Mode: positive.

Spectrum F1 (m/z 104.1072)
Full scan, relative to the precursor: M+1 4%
58.0656,3.8[C3H8N+ loss of C2H6O] 60.0812,26.4[C3H10N+ loss of C2H4O] 62.9294,12.1 104.1072,100.0[C5H14NO+ precursor]
Assignment: Likely Choline, C[N+](C)(C)CCO or a close isomer (C5H14NO, [M]+). RT 5.6 min. Collision energy 30.
Candidates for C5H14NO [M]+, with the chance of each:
Choline, C[N+](C)(C)CCO (0.46)
not listed (0.54)

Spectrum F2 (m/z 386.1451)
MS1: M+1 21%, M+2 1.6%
131.1337,9.2 151.8600,9.9 161.0631,64.6 175.0390,16.5[C10H7O3+]
179.0735,41.3[C13H9N+•] 207.0652,100.0[C11H11O4+ loss of C6H13NO5] 237.7952,11.5 242.8669,10.9
270.0436,11.9 277.9153,9.3
Assignment: Ion formula C17H24NO9+; adduct and structure open. A better scan would help confirm this. RT 5.6 min. Collision energy 30.

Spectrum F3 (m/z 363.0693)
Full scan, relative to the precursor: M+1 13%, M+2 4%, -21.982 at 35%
119.0494,6.6[C8H7O+] 147.0443,11.0[C9H7O2+ coumaroyl acylium] 157.0109,83.3[C4H6NaO5+] 175.0392,47.7[C10H7O3+ loss of C5H9NaO6]
201.0558,9.7[C12H9O3+ loss of C3H7NaO6] 207.0655,77.1[C11H11O4+ (piece *C(=O)C=Cc1cc(OC)c(O)c(OC)c1)] 229.0474,100.0[C11H10NaO4+ loss of C4H6O5] 247.0579,5.6[C11H12NaO5+ loss of C4H4O4]
363.0682,36.6[C15H16NaO9+ precursor]
Assignment: Likely Sinapoyl malate, COc1cc(C=CC(=O)OC(CC(=O)O)C(=O)O)cc(OC)c1O (C15H16O9, [M+Na]+). RT 5.6 min. Collision energy 30.
Candidates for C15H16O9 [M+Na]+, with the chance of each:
Sinapoyl malate, COc1cc(C=CC(=O)OC(CC(=O)O)C(=O)O)cc(OC)c1O (0.83)
not listed (0.17)

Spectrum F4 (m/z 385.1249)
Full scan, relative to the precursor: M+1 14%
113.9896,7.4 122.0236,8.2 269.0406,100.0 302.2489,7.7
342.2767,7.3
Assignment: Formula candidates: C16H21N2O9+ (61% of fragment height). The first would be C16H20N2O9 as [M+H]+. Assuming C16H21N2O9+: assigned ions: 269.0406 C10H9N2O7+, 122.0236 C6H4NO2+. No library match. RT 5.7 min. Collision energy 30.

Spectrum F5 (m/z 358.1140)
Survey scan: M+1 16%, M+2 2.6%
147.0442,6.2[C9H7O2+] 175.0393,31.6[C10H7O3+ loss of C5H13NO6] 207.0655,100.0[C11H11O4+ loss of C4H9NO5]
Assignment: Tentatively Sinapoyl malate, COc1cc(C=CC(=O)OC(CC(=O)O)C(=O)O)cc(OC)c1O (C15H16O9, [M+NH4]+). RT 5.7 min. Collision energy 30.
Candidates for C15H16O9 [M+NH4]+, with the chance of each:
Sinapoyl malate, COc1cc(C=CC(=O)OC(CC(=O)O)C(=O)O)cc(OC)c1O (0.55)
not listed (0.45)

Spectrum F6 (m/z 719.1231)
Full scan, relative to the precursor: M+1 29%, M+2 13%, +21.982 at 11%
89.0598,11.3[C4H9O2+] 217.1706,10.7 379.0429,100.0[C15H16KO9+]
Assignment: Likely formula C30H32O18 ([M+K]+, ion C30H32KO18+). This ion alone may not settle the call. RT 5.7 min. Collision energy 30.

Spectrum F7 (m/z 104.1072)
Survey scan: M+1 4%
58.0655,3.9[C3H8N+ loss of C2H6O] 60.0811,27.6[C3H10N+ loss of C2H4O] 62.9293,12.4 87.0441,1.7
104.1071,100.0[C5H14NO+ precursor]
Assignment: Likely Choline, C[N+](C)(C)CCO or a close isomer (C5H14NO, [M]+). RT 5.7 min. Collision energy 30.
Candidates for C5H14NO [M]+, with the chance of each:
Choline, C[N+](C)(C)CCO (0.46)
not listed (0.54)

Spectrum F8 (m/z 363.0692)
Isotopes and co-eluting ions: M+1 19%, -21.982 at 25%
119.0494,4.8[C8H7O+] 147.0443,8.6[C9H7O2+ coumaroyl acylium] 157.0109,79.8[C4H6NaO5+] 175.0392,39.1[C10H7O3+ loss of C5H9NaO6]
207.0654,74.7[C11H11O4+ (piece *C(=O)C=Cc1cc(OC)c(O)c(OC)c1)] 229.0474,100.0[C11H10NaO4+ loss of C4H6O5] 247.0582,5.5[C11H12NaO5+ loss of C4H4O4] 363.0688,38.5[C15H16NaO9+ precursor]
Assignment: Likely Sinapoyl malate, COc1cc(C=CC(=O)OC(CC(=O)O)C(=O)O)cc(OC)c1O (C15H16O9, [M+Na]+). RT 5.7 min. Collision energy 30.
Candidates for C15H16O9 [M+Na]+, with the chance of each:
Sinapoyl malate, COc1cc(C=CC(=O)OC(CC(=O)O)C(=O)O)cc(OC)c1O (0.83)
not listed (0.17)

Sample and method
Source: Arabidopsis thaliana
MS platform: Thermo Q Exactive HF hybrid Orbitrap
Method: HILIC amide, positive mode
Material: plant tissue
Project: Arabidopsis Nit1 knockout metabolomics
Repository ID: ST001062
